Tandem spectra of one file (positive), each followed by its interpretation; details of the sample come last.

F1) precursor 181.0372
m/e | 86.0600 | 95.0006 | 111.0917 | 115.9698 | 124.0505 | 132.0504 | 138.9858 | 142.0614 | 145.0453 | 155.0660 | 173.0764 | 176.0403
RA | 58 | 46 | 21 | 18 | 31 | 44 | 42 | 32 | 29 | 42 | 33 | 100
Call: Tentative composition C6H10KN2O2+. This ion alone may not settle the call. RT 3.1 min.

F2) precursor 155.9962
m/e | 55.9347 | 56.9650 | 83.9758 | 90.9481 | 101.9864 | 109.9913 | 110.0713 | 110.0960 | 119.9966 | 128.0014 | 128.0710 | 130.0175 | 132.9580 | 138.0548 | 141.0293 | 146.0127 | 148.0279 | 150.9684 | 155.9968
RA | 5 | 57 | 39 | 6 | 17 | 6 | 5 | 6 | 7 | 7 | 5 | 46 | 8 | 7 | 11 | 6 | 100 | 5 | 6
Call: Formula: undetermined. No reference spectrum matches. RT 3.1 min.

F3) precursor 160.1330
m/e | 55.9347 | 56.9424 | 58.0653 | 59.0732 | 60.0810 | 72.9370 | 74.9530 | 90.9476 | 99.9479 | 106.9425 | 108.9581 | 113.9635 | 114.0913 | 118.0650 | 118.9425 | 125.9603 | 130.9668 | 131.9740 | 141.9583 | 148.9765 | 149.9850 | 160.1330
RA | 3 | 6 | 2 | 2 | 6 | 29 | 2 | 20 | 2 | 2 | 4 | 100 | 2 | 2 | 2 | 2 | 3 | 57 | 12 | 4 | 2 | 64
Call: Tentative composition C8H18NO2+. Much of the strong signal is not assigned to this ion. RT 3.2 min.

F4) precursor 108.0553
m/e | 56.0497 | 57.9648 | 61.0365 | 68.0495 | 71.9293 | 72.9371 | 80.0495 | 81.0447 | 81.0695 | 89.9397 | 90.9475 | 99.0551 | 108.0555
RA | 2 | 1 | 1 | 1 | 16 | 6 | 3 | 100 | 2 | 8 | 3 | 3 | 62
annotation | - | - | - | - | - | - | - | C4H5N2+ loss of HCN | - | - | - | - | C5H6N3+ (precursor)
Call: Likely formula C5H5N3 ([M+H]+, ion C5H6N3+). RT 3.2 min.
Chance of each structure for C5H5N3 [M+H]+: 2-(1H-pyrazol-5-yl)acetonitrile, N#CCc1ccn[nH]1: 0.07; 2-(1H-imidazol-5-yl)acetonitrile, N#CCc1cnc[nH]1: 0.07; something else: 0.86

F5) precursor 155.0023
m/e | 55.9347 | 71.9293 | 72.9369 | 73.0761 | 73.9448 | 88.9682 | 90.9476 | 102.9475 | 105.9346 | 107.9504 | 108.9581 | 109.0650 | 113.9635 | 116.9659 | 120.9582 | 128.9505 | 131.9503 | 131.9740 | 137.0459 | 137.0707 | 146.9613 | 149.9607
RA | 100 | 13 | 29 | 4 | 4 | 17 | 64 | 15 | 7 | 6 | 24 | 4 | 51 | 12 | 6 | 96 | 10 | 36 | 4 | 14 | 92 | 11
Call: Likely inorganic or metal-containing ion. RT 3.1 min.

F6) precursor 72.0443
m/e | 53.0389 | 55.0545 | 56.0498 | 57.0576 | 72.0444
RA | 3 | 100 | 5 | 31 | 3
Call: Tentative composition C3H6NO+. Much of the strong signal is not assigned to this ion. RT 3.0 min.

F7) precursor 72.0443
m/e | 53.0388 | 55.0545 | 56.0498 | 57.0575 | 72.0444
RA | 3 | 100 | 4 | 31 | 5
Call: Tentative composition C3H6NO+. Possibly formed in the source. Much of the strong signal is not assigned to this ion. RT 3.1 min.

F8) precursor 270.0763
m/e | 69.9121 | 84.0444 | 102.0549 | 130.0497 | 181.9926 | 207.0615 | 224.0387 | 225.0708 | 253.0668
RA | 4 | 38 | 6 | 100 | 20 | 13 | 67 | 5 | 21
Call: By mass alone: 130.0497 C5H8NO3+, 102.0549 C4H8NO2+, 84.0444 C4H6NO+. Commonly read as 84.0444 (glutamate or glutamine fragment), though other structures fit. Formula: undetermined. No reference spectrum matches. RT 3.2 min.

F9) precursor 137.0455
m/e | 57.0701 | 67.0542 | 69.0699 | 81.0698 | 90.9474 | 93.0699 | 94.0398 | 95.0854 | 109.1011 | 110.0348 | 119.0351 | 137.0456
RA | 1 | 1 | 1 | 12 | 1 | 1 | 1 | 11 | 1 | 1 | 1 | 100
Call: Likely formula C5H4N4O ([M+H]+, ion C5H5N4O+). RT 3.2 min.

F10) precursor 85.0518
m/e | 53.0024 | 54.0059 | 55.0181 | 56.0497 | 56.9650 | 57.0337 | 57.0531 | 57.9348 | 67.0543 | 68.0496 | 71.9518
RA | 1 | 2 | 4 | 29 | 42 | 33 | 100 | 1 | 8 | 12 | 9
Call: By mass alone: 68.0496 C4H6N+, 57.0337 C3H5O+, 56.0497 C3H6N+. Formula: undetermined. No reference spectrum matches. RT 3.2 min.

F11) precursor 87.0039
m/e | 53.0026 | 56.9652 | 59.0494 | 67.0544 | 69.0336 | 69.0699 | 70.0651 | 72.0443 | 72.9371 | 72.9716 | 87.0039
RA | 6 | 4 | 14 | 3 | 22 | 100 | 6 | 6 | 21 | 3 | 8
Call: Formula: undetermined. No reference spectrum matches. RT 3.0 min.

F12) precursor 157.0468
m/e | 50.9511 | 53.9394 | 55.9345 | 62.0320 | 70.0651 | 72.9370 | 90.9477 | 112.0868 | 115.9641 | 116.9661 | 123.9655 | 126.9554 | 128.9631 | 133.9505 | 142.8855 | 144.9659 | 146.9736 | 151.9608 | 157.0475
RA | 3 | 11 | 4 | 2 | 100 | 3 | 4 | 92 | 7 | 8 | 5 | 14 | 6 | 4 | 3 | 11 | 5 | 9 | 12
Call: Formula: undetermined. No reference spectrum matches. RT 3.1 min.

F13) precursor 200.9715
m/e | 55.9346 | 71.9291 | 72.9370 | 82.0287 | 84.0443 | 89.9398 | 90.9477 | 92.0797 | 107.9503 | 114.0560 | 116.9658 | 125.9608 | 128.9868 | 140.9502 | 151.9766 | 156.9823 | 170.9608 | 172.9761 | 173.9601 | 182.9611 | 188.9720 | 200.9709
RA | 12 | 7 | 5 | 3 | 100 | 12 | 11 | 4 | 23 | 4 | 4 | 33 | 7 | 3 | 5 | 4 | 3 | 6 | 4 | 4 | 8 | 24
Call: Likely inorganic or metal-containing ion. RT 3.2 min.

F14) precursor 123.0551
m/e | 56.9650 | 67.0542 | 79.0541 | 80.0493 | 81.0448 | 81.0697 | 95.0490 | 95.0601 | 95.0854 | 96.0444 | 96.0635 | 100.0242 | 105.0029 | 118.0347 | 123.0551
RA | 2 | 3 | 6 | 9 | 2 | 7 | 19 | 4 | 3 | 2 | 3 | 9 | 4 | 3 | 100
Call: The ion is C6H7N2O+. RT 3.0 min.

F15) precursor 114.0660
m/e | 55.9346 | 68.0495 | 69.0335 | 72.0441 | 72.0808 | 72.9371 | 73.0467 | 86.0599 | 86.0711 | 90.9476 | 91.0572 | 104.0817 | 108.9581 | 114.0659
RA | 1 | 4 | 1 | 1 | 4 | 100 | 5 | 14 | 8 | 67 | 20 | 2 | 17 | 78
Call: The ion is C4H8N3O+. This scan alone may not settle the call. Much of the strong signal is not assigned to this ion. RT 3.1 min.

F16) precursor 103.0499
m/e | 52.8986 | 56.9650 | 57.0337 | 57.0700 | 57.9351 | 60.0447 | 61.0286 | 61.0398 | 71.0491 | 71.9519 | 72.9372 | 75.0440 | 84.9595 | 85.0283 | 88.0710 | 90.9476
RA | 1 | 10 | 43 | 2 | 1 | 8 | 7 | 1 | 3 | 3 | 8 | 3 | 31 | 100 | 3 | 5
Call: Likely formula C3H6N2O2 ([M+H]+, ion C3H7N2O2+). RT 3.0 min.

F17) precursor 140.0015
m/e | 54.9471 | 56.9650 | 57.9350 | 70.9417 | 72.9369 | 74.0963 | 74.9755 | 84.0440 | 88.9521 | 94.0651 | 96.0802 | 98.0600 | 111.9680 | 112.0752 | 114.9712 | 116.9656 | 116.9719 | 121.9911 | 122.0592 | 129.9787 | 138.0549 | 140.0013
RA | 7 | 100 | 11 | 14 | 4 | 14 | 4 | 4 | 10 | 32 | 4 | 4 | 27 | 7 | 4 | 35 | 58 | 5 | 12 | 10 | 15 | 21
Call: Likely inorganic or metal-containing ion. RT 3.2 min.

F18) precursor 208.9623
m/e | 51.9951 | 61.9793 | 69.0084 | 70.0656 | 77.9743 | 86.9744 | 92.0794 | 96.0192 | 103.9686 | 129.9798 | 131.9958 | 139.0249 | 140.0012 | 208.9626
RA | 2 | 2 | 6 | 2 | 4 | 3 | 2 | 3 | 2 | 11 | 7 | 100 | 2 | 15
annotation | - | - | C2HN2O+ | - | - | - | - | - | - | C3HClN3O+ loss of CH2ClNO | C3H3ClN3O+ loss of CClNO | C4H3N4O2+ loss of Cl2 | - | C4H3Cl2N4O2+ (precursor)
Call: Likely formula C4H2Cl2N4O2 ([M+H]+, ion C4H3Cl2N4O2+). RT 3.2 min.
Chance of each structure for C4H2Cl2N4O2 [M+H]+: 4,6-dichloro-1,6a-dihydroimidazo[4,5-d]imidazole-2,5-dione, O=C1N=C2C(N1)N(Cl)C(=O)N2Cl: 0.47; something else: 0.53

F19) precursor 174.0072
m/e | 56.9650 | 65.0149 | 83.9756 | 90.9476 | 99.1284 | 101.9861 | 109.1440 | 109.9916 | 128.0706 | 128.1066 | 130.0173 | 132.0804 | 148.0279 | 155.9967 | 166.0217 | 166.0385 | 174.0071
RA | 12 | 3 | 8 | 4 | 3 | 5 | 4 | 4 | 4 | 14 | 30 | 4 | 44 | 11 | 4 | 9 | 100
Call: Reads as calcium adduct ion (CaC4H8NO4+). RT 3.1 min.

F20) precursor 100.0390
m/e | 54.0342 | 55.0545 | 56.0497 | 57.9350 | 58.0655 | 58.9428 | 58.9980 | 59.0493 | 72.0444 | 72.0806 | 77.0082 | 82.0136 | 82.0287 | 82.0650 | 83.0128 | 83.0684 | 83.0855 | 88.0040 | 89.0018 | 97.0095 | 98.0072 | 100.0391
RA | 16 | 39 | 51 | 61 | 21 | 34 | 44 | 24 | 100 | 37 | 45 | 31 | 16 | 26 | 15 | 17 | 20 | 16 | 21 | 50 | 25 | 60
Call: Tentative composition C4H6NO2+. RT 3.1 min.

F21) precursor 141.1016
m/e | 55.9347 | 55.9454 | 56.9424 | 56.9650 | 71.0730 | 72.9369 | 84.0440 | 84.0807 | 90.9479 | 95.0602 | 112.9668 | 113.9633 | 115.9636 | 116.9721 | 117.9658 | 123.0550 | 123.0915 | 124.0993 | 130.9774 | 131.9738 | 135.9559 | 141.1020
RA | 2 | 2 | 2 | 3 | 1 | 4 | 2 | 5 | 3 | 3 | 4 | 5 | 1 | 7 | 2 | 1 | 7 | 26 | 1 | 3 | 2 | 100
annotation | - | - | - | - | - | - | C4H6NO+ loss of C3H7N | C5H10N+ loss of C2H3NO | - | C5H7N2+ loss of C2H6O | - | - | - | - | - | - | C7H11N2+ loss of H2O | - | - | - | - | C7H13N2O+ (precursor)
Call: Tentative composition C7H13N2O+. RT 3.2 min.

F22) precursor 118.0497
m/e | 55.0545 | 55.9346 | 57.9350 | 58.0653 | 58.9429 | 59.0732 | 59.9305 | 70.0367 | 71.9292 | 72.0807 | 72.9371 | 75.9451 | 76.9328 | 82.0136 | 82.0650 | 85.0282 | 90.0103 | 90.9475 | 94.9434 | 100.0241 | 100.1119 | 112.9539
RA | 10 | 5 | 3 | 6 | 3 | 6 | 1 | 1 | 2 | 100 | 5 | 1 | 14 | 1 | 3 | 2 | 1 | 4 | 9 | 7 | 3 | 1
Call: Tentative composition C4H8NO3+. Much of the strong signal is not assigned to this ion. RT 3.1 min.

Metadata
Organism: Homo sapiens
Material: serum (reference material SRM 909c)
Method: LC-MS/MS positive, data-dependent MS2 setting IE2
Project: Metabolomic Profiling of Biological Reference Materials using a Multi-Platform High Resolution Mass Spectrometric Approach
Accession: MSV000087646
